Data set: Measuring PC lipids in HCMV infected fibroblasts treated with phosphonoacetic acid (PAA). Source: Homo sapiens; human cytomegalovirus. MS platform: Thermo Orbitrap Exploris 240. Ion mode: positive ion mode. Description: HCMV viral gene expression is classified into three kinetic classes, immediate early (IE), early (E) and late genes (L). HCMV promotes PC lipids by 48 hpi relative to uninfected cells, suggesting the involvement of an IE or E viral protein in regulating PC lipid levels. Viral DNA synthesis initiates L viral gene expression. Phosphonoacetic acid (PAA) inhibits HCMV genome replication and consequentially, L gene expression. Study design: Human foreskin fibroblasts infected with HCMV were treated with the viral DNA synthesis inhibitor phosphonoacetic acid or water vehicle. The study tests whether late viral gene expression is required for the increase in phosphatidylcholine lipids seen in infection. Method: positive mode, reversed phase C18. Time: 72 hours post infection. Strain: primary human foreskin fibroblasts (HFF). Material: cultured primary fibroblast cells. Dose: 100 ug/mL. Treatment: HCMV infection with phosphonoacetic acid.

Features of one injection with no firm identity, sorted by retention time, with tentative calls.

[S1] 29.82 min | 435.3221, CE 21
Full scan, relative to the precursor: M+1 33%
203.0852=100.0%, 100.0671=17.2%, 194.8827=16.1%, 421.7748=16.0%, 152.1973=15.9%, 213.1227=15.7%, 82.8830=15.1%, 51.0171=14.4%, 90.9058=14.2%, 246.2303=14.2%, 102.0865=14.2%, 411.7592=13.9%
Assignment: Candidate ion formulas, none certain: C25H43N2O4+ 0.11. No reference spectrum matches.

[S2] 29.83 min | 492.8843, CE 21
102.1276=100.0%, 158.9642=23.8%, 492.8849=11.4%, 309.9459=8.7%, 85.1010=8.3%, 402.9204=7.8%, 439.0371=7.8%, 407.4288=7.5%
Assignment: No confident formula. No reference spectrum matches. The spectrum may be mixed.

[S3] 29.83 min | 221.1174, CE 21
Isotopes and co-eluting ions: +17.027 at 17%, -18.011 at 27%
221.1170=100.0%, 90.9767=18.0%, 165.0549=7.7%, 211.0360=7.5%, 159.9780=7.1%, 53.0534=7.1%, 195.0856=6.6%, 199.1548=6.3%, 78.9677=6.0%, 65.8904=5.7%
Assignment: Ion formula probably C13H17O3+. This scan alone may not settle the call.

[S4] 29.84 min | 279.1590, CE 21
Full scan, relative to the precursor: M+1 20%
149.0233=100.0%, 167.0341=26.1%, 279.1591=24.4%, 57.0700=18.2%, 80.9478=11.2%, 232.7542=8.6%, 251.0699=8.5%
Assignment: [M+H]+ of C16H22O4; best candidate, uncertain: MEHP, CCCCC(CC)COC(=O)c1ccccc1C(=O)O. Likely class: Benzene and substituted derivatives. Confidence 0.65.
Peak assignments: m/z 279.1591 precursor; m/z 167.0341 C8H7O4+; m/z 149.0233 C8H5O3+; m/z 57.0700 C4H9+
Possible structures for C16H22O4 [M+H]+ (probability): MEHP, CCCCC(CC)COC(=O)c1ccccc1C(=O)O (65%); Octyl hydrogen phthalate, CCCCCCCCOC(=O)c1ccccc1C(=O)O (4%); not listed (31%)

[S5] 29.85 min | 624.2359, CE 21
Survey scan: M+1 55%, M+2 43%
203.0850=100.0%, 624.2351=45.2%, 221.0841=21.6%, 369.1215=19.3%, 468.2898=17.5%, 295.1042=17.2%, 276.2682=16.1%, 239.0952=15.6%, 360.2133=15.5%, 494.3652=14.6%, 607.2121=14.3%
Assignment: Candidate ion formulas, none certain: C32H38N3O8S+ 0.10. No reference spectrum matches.

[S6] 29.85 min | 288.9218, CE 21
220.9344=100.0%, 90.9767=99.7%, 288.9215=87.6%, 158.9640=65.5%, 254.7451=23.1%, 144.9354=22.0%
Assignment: Likely inorganic or metal-containing ion. This scan alone may not settle the call. Confidence 0.78.

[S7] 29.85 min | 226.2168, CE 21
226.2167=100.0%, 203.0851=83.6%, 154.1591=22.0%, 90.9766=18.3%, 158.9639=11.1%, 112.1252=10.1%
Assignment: Ion formula probably C14H28NO+. This scan alone may not settle the call. The spectrum may be mixed.

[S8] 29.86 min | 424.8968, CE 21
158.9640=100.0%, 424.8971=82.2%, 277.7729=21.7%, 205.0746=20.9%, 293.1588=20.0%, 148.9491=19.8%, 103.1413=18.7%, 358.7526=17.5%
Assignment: Likely inorganic or metal-containing ion. Confidence 0.65.

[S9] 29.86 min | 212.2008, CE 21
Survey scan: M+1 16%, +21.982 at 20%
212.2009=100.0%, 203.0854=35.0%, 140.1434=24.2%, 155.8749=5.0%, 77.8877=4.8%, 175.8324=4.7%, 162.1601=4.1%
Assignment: Ion formula probably C13H26NO+.

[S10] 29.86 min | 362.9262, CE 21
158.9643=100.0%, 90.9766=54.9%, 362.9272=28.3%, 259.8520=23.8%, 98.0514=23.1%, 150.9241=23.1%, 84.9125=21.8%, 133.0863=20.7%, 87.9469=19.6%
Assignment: Likely inorganic or metal-containing ion. Confidence 0.65.

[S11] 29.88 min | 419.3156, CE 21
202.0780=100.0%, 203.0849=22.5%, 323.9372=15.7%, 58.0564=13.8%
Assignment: Ion formula probably C26H43O4+.

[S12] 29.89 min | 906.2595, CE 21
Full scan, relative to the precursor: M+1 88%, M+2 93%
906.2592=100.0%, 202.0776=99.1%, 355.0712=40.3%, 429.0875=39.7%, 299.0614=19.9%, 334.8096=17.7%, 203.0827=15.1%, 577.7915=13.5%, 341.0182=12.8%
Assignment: Likely siloxane background ion. Confidence 0.95.

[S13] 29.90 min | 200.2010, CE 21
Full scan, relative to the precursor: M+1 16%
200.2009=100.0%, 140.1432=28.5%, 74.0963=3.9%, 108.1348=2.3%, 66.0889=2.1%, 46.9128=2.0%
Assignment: Ion C12H26NO+, likely [M+H]+ of C12H25NO; structure open. Confidence 0.73.
Peak assignments: m/z 200.2009 precursor; m/z 140.1432 C9H18N+; m/z 74.0963 C4H12N+

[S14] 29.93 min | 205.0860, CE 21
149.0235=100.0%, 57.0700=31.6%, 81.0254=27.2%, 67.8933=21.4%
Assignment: Composition C12H13O3+; not identified further. Confidence 0.92.
Peak assignments: m/z 149.0235 C8H5O3+; m/z 57.0700 C4H9+
Possible structures for C12H14O4 [M+H-H2O]+ (probability): Diethyl phthalate, CCOC(=O)c1ccccc1C(=O)OCC (30%); Monobutyl phthalate, CCCCOC(=O)c1ccccc1C(=O)O (6%); not listed (64%)

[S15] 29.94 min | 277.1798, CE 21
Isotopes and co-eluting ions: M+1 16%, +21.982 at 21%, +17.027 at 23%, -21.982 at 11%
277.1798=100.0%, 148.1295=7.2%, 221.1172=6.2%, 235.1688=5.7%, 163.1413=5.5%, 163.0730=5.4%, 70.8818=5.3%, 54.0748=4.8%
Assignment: Ion formula probably C17H25O3+. This scan alone may not settle the call.
